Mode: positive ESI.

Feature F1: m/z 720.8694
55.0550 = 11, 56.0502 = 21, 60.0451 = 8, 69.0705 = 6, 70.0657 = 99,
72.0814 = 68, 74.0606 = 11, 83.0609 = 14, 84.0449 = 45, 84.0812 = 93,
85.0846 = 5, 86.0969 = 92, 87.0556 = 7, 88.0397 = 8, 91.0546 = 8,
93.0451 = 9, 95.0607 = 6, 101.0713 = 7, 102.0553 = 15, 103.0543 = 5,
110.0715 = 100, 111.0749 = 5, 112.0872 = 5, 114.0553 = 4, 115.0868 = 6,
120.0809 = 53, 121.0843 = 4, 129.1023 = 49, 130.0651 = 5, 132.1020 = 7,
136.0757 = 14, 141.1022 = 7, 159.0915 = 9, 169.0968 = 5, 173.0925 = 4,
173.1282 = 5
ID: By mass alone: 159.0915 C10H11N2+, 120.0809 C8H10N+, 115.0868 C5H11N2O+, 112.0872 C5H10N3+, 110.0715 C5H8N3+, 103.0543 C8H7+, 102.0553 C4H8NO2+, 101.0713 C4H9N2O+, 95.0607 C5H7N2+, 93.0451 C5H5N2+, 91.0546 C7H7+, 88.0397 C3H6NO2+, 87.0556 C3H7N2O+, 86.0969 C5H12N+, 84.0812 C5H10N+, 84.0449 C4H6NO+, 83.0609 C4H7N2+, 74.0606 C3H8NO+, 72.0814 C4H10N+, 70.0657 C4H8N+, 69.0705 C5H9+, 60.0451 C2H6NO+, 56.0502 C3H6N+, 55.0550 C4H7+. Retention 144 s.

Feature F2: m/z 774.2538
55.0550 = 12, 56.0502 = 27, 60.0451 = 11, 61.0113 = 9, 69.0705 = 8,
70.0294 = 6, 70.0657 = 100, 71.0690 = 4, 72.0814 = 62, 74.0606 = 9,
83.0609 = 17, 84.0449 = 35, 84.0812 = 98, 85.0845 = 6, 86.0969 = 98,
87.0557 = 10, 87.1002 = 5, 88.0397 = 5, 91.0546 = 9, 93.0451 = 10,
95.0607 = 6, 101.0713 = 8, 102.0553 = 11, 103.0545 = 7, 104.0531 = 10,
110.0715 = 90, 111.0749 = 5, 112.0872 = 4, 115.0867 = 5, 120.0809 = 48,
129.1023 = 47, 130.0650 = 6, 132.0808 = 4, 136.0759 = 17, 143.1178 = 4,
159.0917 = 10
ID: By mass alone: 159.0917 C10H11N2+, 130.0650 C9H8N+, 120.0809 C8H10N+, 115.0867 C5H11N2O+, 110.0715 C5H8N3+, 103.0545 C8H7+, 102.0553 C4H8NO2+, 101.0713 C4H9N2O+, 95.0607 C5H7N2+, 93.0451 C5H5N2+, 91.0546 C7H7+, 87.0557 C3H7N2O+, 86.0969 C5H12N+, 84.0812 C5H10N+, 84.0449 C4H6NO+, 83.0609 C4H7N2+, 74.0606 C3H8NO+, 72.0814 C4H10N+, 70.0657 C4H8N+, 70.0294 C3H4NO+, 69.0705 C5H9+, 60.0451 C2H6NO+, 56.0502 C3H6N+, 55.0550 C4H7+. Retention 150 s.

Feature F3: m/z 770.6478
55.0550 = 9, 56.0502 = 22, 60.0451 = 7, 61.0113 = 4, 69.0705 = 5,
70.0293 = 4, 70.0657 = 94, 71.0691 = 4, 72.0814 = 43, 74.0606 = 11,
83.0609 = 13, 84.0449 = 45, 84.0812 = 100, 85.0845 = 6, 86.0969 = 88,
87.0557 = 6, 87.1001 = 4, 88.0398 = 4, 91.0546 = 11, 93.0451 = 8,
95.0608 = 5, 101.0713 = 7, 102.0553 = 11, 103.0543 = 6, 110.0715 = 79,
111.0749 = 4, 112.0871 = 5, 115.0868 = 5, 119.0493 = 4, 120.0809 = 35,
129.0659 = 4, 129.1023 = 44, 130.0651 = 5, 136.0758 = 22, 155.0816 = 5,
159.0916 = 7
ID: By mass alone: 159.0916 C10H11N2+, 130.0651 C9H8N+, 120.0809 C8H10N+, 115.0868 C5H11N2O+, 110.0715 C5H8N3+, 103.0543 C8H7+, 102.0553 C4H8NO2+, 101.0713 C4H9N2O+, 95.0608 C5H7N2+, 93.0451 C5H5N2+, 91.0546 C7H7+, 87.0557 C3H7N2O+, 86.0969 C5H12N+, 84.0812 C5H10N+, 84.0449 C4H6NO+, 83.0609 C4H7N2+, 74.0606 C3H8NO+, 72.0814 C4H10N+, 70.0657 C4H8N+, 60.0451 C2H6NO+, 56.0502 C3H6N+, 55.0550 C4H7+. Retention 147 s.

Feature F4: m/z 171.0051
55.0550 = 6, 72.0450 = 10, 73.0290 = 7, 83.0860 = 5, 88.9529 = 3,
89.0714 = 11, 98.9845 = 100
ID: Likely formula C3H7O6P ([M+H]+, ion C3H8O6P+). Retention 40 s.
Possible structures for C3H7O6P [M+H]+ (probability): Dihydroxyacetone phosphate, O=C(CO)COP(=O)(O)O, p=0.34 | none of these, p=0.66
Peak assignments: 98.9845: H4O4P+ (loss of C3H4O2) | 73.0290: C3H5O2+ (loss of H3PO4)

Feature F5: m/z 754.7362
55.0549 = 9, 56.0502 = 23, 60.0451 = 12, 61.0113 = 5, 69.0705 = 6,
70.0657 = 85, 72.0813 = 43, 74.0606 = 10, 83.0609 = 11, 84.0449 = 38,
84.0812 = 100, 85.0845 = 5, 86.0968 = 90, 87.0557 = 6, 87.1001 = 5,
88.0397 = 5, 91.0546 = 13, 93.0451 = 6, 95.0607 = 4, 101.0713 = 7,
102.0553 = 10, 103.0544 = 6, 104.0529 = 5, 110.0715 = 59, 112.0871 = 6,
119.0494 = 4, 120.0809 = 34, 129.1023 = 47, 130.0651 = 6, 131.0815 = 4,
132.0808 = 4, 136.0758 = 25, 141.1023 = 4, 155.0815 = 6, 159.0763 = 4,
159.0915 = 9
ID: Candidate ion formulas, none certain: C46H96N3O4+ (score 0.13, explains 100%). By mass alone: 159.0915 C10H11N2+, 130.0651 C9H8N+, 120.0809 C8H10N+, 112.0871 C5H10N3+, 110.0715 C5H8N3+, 103.0544 C8H7+, 102.0553 C4H8NO2+, 101.0713 C4H9N2O+, 93.0451 C5H5N2+, 91.0546 C7H7+, 87.0557 C3H7N2O+, 86.0968 C5H12N+, 84.0812 C5H10N+, 84.0449 C4H6NO+, 83.0609 C4H7N2+, 74.0606 C3H8NO+, 72.0813 C4H10N+, 70.0657 C4H8N+, 69.0705 C5H9+, 60.0451 C2H6NO+, 56.0502 C3H6N+, 55.0549 C4H7+. Retention 145 s.

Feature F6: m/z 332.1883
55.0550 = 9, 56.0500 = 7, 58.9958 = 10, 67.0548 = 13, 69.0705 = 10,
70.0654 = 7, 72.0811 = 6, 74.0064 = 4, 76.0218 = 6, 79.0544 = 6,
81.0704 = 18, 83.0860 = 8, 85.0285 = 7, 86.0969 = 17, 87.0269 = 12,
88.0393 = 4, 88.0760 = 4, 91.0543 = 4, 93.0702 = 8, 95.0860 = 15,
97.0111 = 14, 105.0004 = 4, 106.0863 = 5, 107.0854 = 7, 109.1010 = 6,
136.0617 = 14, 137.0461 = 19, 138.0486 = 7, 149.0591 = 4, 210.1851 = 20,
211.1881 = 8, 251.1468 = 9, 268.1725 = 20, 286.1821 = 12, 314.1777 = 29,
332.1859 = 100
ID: Candidate ion formulas, none certain: C16H30NO4S+ (score 0.63, explains 80%). If right, neutral C16H29NO4S, [M+H]+. Assuming C16H30NO4S+: main product ions: 314.1777 C16H28NO3S+, 268.1725 C15H26NOS+, 251.1468 C15H23OS+, 210.1851 C13H24NO+, 136.0617 C4H10NO4+, 109.1010 C8H13+, 107.0854 C8H11+, 106.0863 C4H12NO2+, 105.0004 C3H5O2S+, 97.0111 C5H5S+, 95.0860 C7H11+, 93.0702 C7H9+, 91.0543 C7H7+, 88.0760 C4H10NO+, 88.0393 C3H6NO2+, 87.0269 C4H7S+, 86.0969 C5H12N+, 85.0285 C4H5O2+, 83.0860 C6H11+, 81.0704 C6H9+, 79.0544 C6H7+, 76.0218 C2H6NS+, 74.0064 C2H4NS+, 72.0811 C4H10N+, 70.0654 C4H8N+, 69.0705 C5H9+, 67.0548 C5H7+, 58.9958 C2H3S+, 56.0500 C3H6N+, 55.0550 C4H7+. Neutral losses: CH2O2 + H2O to 268.1725. Retention 152 s.

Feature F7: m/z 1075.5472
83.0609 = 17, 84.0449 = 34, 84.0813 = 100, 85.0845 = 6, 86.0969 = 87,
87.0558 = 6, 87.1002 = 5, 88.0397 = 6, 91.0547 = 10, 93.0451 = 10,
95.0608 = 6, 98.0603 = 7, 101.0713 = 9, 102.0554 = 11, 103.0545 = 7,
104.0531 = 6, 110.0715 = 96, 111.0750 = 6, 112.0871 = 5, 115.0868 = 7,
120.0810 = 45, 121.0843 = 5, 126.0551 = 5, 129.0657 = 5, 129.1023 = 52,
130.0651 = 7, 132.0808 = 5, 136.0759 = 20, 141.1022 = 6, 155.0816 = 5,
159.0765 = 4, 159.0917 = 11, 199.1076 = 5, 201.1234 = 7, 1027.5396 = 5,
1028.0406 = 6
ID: By mass alone: 159.0917 C10H11N2+, 132.0808 C9H10N+, 130.0651 C9H8N+, 120.0810 C8H10N+, 115.0868 C5H11N2O+, 112.0871 C5H10N3+, 110.0715 C5H8N3+, 103.0545 C8H7+, 102.0554 C4H8NO2+, 101.0713 C4H9N2O+, 98.0603 C5H8NO+, 95.0608 C5H7N2+, 93.0451 C5H5N2+, 91.0547 C7H7+, 88.0397 C3H6NO2+, 87.0558 C3H7N2O+, 86.0969 C5H12N+, 84.0813 C5H10N+, 84.0449 C4H6NO+, 83.0609 C4H7N2+. Retention 150 s.

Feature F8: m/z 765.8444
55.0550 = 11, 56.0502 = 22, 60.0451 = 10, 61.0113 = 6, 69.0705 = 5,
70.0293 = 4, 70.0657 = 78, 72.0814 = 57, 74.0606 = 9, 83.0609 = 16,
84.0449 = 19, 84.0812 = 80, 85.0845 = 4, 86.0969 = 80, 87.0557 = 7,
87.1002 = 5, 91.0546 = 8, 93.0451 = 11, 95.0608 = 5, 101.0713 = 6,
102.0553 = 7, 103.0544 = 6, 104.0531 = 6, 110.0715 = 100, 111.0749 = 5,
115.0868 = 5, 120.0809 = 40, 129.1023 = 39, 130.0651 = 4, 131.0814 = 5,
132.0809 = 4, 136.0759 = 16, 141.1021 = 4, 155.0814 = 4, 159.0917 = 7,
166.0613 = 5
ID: By mass alone: 159.0917 C10H11N2+, 131.0814 C5H11N2O2+, 120.0809 C8H10N+, 110.0715 C5H8N3+, 103.0544 C8H7+, 102.0553 C4H8NO2+, 101.0713 C4H9N2O+, 95.0608 C5H7N2+, 93.0451 C5H5N2+, 91.0546 C7H7+, 87.0557 C3H7N2O+, 86.0969 C5H12N+, 84.0812 C5H10N+, 84.0449 C4H6NO+, 83.0609 C4H7N2+, 74.0606 C3H8NO+, 72.0814 C4H10N+, 70.0657 C4H8N+, 60.0451 C2H6NO+, 56.0502 C3H6N+, 55.0550 C4H7+. Retention 149 s.

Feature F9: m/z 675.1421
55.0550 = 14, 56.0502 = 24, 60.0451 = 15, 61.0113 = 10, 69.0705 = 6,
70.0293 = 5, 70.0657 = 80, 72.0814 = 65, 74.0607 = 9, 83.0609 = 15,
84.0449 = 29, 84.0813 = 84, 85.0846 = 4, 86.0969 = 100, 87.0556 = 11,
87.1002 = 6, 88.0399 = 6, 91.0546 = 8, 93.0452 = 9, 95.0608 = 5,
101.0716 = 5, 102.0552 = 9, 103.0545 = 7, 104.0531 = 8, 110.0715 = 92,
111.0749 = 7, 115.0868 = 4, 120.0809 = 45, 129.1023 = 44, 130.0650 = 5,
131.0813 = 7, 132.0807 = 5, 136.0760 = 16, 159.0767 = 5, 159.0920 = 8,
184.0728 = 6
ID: By mass alone: 159.0920 C10H11N2+, 136.0760 C8H10NO+, 131.0813 C5H11N2O2+, 120.0809 C8H10N+, 110.0715 C5H8N3+, 103.0545 C8H7+, 102.0552 C4H8NO2+, 101.0716 C4H9N2O+, 95.0608 C5H7N2+, 93.0452 C5H5N2+, 91.0546 C7H7+, 88.0399 C3H6NO2+, 87.0556 C3H7N2O+, 86.0969 C5H12N+, 84.0813 C5H10N+, 84.0449 C4H6NO+, 83.0609 C4H7N2+, 74.0607 C3H8NO+, 72.0814 C4H10N+, 70.0657 C4H8N+, 70.0293 C3H4NO+, 69.0705 C5H9+, 60.0451 C2H6NO+, 56.0502 C3H6N+, 55.0550 C4H7+. Retention 154 s.

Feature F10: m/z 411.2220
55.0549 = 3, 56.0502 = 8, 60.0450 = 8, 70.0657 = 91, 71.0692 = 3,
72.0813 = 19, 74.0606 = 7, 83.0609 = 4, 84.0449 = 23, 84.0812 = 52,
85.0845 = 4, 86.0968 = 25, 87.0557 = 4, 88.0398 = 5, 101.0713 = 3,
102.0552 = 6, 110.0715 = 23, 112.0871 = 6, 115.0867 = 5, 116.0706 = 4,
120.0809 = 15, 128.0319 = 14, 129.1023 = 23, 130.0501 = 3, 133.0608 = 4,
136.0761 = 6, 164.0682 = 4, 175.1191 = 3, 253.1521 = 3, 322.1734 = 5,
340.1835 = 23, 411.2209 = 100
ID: Tentative composition C17H32N4NaO6+. This ion alone may not settle the call. Retention 125 s.
Peak assignments: 411.2209: precursor | 340.1835: C14H27N3NaO5+ (loss of C3H5NO) | 322.1734: C14H25N3NaO4+ (loss of C3H7NO2) | 164.0682: C7H11NNaO2+ | 136.0761: C8H10NO+ | 133.0608: C4H9N2O3+ | 129.1023: C6H13N2O+ | 128.0319: C3H7NNaO3+ | 120.0809: C8H10N+ | 116.0706: C5H10NO2+ | 115.0867: C5H11N2O+ | 112.0871: C5H10N3+ | 110.0715: C5H8N3+ | 102.0552: C4H8NO2+ | 88.0398: C3H6NO2+ | 87.0557: C3H7N2O+ | 86.0968: C5H12N+ | 84.0812: C5H10N+ | 84.0449: C4H6NO+ | 74.0606: C3H8NO+ | 72.0813: C4H10N+ | 70.0657: C4H8N+ | 60.0450: C2H6NO+ | 56.0502: C3H6N+

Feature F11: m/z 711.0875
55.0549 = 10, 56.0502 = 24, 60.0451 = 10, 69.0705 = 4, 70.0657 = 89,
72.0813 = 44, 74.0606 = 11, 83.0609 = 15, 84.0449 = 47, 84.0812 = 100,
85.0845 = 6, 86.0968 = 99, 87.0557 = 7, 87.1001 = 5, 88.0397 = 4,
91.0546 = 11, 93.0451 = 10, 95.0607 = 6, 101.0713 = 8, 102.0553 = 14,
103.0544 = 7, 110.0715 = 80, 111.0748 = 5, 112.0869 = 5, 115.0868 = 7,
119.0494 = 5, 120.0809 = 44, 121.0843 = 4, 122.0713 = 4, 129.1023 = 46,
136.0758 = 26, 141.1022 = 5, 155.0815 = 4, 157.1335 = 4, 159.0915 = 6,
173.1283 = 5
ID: By mass alone: 159.0915 C10H11N2+, 120.0809 C8H10N+, 115.0868 C5H11N2O+, 112.0869 C5H10N3+, 110.0715 C5H8N3+, 103.0544 C8H7+, 102.0553 C4H8NO2+, 101.0713 C4H9N2O+, 95.0607 C5H7N2+, 93.0451 C5H5N2+, 91.0546 C7H7+, 87.0557 C3H7N2O+, 86.0968 C5H12N+, 84.0812 C5H10N+, 84.0449 C4H6NO+, 83.0609 C4H7N2+, 74.0606 C3H8NO+, 72.0813 C4H10N+, 70.0657 C4H8N+, 60.0451 C2H6NO+, 56.0502 C3H6N+, 55.0549 C4H7+. Retention 146 s.

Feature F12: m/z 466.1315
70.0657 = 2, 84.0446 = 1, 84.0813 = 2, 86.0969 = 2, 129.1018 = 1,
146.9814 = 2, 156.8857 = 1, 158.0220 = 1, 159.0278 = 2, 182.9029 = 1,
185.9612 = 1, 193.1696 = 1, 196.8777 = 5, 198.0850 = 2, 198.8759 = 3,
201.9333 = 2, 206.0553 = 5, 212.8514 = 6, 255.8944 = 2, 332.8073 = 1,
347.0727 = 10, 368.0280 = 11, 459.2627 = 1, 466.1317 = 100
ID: By mass alone: 86.0969 C5H12N+, 84.0813 C5H10N+, 84.0446 C4H6NO+, 70.0657 C4H8N+. Retention 19 s.

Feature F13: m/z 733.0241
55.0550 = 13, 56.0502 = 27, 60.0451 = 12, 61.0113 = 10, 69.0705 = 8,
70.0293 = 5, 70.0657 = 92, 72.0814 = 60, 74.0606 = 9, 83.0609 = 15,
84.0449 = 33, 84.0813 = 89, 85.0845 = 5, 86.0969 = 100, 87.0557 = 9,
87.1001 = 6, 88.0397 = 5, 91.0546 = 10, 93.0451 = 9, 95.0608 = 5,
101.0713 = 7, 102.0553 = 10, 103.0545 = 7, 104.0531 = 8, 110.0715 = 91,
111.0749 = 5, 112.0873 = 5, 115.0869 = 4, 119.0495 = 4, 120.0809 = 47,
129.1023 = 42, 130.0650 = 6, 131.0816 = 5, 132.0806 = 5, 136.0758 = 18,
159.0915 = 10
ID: By mass alone: 159.0915 C10H11N2+, 130.0650 C9H8N+, 120.0809 C8H10N+, 110.0715 C5H8N3+, 103.0545 C8H7+, 102.0553 C4H8NO2+, 101.0713 C4H9N2O+, 93.0451 C5H5N2+, 91.0546 C7H7+, 87.0557 C3H7N2O+, 86.0969 C5H12N+, 84.0813 C5H10N+, 84.0449 C4H6NO+, 83.0609 C4H7N2+, 74.0606 C3H8NO+, 72.0814 C4H10N+, 70.0657 C4H8N+, 70.0293 C3H4NO+, 69.0705 C5H9+, 60.0451 C2H6NO+, 56.0502 C3H6N+, 55.0550 C4H7+. Retention 152 s.

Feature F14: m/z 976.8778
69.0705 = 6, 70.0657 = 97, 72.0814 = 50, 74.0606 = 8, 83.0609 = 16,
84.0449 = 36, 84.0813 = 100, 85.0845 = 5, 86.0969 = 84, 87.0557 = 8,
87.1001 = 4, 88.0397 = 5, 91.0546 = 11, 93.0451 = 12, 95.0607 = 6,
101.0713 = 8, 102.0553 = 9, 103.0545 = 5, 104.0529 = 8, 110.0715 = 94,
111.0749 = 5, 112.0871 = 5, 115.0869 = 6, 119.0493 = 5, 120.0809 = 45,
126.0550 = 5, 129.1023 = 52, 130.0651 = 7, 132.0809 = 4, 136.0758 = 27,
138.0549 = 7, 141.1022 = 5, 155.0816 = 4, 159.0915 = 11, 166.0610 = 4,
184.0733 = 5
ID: By mass alone: 159.0915 C10H11N2+, 130.0651 C9H8N+, 120.0809 C8H10N+, 115.0869 C5H11N2O+, 110.0715 C5H8N3+, 103.0545 C8H7+, 102.0553 C4H8NO2+, 101.0713 C4H9N2O+, 95.0607 C5H7N2+, 93.0451 C5H5N2+, 91.0546 C7H7+, 88.0397 C3H6NO2+, 87.0557 C3H7N2O+, 86.0969 C5H12N+, 84.0813 C5H10N+, 84.0449 C4H6NO+, 83.0609 C4H7N2+, 74.0606 C3H8NO+, 72.0814 C4H10N+, 70.0657 C4H8N+, 69.0705 C5H9+. Retention 153 s.

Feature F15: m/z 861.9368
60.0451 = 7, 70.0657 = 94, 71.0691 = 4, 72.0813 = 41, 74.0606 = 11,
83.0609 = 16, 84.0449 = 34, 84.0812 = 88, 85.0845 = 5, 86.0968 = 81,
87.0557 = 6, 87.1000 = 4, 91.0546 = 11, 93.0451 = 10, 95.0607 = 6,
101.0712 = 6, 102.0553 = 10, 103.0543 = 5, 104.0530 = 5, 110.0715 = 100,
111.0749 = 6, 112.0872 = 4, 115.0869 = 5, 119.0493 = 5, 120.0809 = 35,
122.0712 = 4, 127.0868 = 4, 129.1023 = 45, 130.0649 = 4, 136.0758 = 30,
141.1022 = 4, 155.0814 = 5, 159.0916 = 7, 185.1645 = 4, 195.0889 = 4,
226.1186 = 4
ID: By mass alone: 159.0916 C10H11N2+, 120.0809 C8H10N+, 110.0715 C5H8N3+, 103.0543 C8H7+, 102.0553 C4H8NO2+, 101.0712 C4H9N2O+, 95.0607 C5H7N2+, 93.0451 C5H5N2+, 91.0546 C7H7+, 87.0557 C3H7N2O+, 86.0968 C5H12N+, 84.0812 C5H10N+, 84.0449 C4H6NO+, 83.0609 C4H7N2+, 74.0606 C3H8NO+, 72.0813 C4H10N+, 70.0657 C4H8N+, 60.0451 C2H6NO+. Retention 145 s.

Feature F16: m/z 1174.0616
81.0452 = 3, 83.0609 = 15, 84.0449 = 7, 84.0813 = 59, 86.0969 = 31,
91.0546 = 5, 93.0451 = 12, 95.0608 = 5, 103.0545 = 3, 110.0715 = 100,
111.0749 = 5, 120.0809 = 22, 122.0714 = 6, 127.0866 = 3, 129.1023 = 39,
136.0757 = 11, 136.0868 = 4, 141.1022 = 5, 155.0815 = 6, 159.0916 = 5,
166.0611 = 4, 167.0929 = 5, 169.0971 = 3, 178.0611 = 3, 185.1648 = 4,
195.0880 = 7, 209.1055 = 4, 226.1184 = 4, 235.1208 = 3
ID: By mass alone: 122.0714 C6H8N3+, 120.0809 C8H10N+, 110.0715 C5H8N3+, 95.0608 C5H7N2+, 93.0451 C5H5N2+, 86.0969 C5H12N+, 84.0813 C5H10N+, 84.0449 C4H6NO+, 83.0609 C4H7N2+. Retention 147 s.

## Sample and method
Organism or sample type: Golden Syrian hamster
MS platform: Q Exactive Plus
Sample metadata: material: spleen; health: uninfected; method: C8 column, positive mode, Q Exactive Plus; treatment: no antibiotics
Project: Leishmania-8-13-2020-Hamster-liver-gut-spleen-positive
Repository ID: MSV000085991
